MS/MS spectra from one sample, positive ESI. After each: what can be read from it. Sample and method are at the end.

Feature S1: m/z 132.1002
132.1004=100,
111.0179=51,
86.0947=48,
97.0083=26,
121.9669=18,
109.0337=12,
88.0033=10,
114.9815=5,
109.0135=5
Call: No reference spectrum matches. Formula: undetermined. Mass differences fit CH2O2 to 86.0947. RT = 10.2 min

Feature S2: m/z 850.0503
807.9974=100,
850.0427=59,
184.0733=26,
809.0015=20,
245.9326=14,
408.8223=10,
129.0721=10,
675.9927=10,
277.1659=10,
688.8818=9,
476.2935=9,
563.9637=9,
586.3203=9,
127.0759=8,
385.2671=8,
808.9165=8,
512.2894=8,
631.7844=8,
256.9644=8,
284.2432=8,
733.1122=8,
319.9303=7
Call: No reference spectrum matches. Formula: undetermined. Mass differences fit C3H6 to 807.9974. RT = 9.7 min

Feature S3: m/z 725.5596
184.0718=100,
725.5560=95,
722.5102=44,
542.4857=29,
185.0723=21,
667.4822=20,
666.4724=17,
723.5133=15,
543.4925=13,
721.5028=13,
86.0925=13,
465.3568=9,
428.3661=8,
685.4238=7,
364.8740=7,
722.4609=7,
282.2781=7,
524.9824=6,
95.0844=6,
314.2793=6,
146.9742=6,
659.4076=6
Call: Likely the lipid SM 36:4;O2 (C41H77N2O6P, [M+H]+). RT = 10.2 min.
Peaks:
  725.5560 C41H78N2O6P+ precursor
  667.4822 C37H68N2O6P+ (loss of C4H10)
  282.2781 C18H36NO+
  184.0718 C5H15NO4P+
  95.0844 C7H11+

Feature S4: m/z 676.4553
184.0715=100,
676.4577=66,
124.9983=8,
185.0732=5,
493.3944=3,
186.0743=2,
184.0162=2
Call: C35H67NO9P+; most likely C35H66NO9P as [M+H]+. No structure assigned. Likely class: Glycerophospholipids. RT = 9.8 min.
Peaks:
  676.4577 C35H67NO9P+ precursor
  184.0715 C5H15NO4P+
  124.9983 C2H6O4P+

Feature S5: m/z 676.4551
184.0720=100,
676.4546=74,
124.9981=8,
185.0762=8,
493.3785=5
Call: C35H67NO9P+; most likely C35H66NO9P as [M+H]+. No structure assigned. Likely class: Glycerophospholipids. A better scan would help confirm this. RT = 9.8 min.
Peaks:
  676.4546 C35H67NO9P+ precursor
  493.3785 C30H54O3P+
  184.0720 C5H15NO4P+

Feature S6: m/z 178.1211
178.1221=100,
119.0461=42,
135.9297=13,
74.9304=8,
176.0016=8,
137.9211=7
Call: The ion is C11H16NO+. A better scan would help confirm this. RT = 10.0 min

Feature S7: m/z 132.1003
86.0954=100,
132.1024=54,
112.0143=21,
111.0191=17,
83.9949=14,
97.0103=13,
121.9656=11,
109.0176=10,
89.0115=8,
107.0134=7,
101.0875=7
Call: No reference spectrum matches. Formula: undetermined. Mass differences fit CH2O2 to 86.0954. RT = 9.6 min

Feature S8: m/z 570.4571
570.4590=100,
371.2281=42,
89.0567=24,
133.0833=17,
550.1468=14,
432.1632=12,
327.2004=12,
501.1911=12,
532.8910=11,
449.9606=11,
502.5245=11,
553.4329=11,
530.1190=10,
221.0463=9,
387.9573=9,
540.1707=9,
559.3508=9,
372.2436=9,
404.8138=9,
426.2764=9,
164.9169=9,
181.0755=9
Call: Tentative composition C29H64NO9+. RT = 9.8 min

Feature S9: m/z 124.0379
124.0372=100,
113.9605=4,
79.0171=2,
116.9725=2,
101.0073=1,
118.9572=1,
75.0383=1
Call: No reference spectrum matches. Formula: undetermined. Mass differences fit CH3NO to 79.0171. RT = 9.6 min

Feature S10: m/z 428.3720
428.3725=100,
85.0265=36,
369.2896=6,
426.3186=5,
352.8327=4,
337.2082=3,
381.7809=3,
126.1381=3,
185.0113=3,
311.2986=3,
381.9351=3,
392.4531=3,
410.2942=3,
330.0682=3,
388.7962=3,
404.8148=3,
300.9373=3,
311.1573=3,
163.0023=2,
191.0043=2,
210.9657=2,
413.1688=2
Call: Tentative composition C25H50NO4+. RT = 9.6 min

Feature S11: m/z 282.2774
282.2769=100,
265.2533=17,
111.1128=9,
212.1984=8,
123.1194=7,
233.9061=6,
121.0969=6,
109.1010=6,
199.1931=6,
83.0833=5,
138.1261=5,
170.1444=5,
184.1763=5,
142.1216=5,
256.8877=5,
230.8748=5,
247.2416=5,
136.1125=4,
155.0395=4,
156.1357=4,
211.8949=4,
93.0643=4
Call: Tentative composition C18H36NO+. RT = 10.2 min

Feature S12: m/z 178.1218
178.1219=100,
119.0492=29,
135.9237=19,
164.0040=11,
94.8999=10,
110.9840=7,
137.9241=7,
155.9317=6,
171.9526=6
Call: Tentative composition C11H16NO+. RT = 10.0 min

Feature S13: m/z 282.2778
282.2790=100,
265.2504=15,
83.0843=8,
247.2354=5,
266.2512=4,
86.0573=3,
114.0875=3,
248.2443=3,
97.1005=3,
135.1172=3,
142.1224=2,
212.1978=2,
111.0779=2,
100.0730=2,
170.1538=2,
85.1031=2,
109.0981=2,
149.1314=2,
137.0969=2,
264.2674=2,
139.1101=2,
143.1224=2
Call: C18H36NO+; most likely C18H35NO as [M+H]+. No structure assigned. RT = 10.3 min.
Peaks:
  282.2790 C18H36NO+ precursor
  265.2504 C18H33O+ (loss of NH3)
  264.2674 C18H34N+ (loss of H2O)
  170.1538 C10H20NO+
  149.1314 C11H17+
  142.1224 C8H16NO+
  139.1101 C9H15O+
  135.1172 C10H15+
  97.1005 C7H13+
  83.0843 C6H11+

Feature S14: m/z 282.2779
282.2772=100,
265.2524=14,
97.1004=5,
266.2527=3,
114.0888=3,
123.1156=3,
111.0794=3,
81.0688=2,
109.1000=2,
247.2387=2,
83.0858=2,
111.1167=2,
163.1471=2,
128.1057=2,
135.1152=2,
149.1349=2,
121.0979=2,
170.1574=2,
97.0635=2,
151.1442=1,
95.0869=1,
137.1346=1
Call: Likely the lipid FA 18:1 amide (C18H35NO, [M+H]+). RT = 10.3 min.
Peaks:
  282.2772 C18H36NO+ precursor
  265.2524 C18H33O+ (loss of NH3)
  135.1152 C10H15+
  128.1057 C7H14NO+
  123.1156 C9H15+
  111.1167 C8H15+
  111.0794 C7H11O+
  109.1000 C8H13+
  97.1004 C7H13+
  97.0635 C6H9O+
  83.0858 C6H11+
  81.0688 C6H9+

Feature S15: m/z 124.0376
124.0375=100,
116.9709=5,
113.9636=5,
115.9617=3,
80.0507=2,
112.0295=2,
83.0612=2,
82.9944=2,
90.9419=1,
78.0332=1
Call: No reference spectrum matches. Formula: undetermined. Mass differences fit CH2O2 to 78.0332. RT = 9.6 min

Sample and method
Sample origin: Mus musculus
MS platform: maXis
Sample: health: autism spectrum disorder model
Title: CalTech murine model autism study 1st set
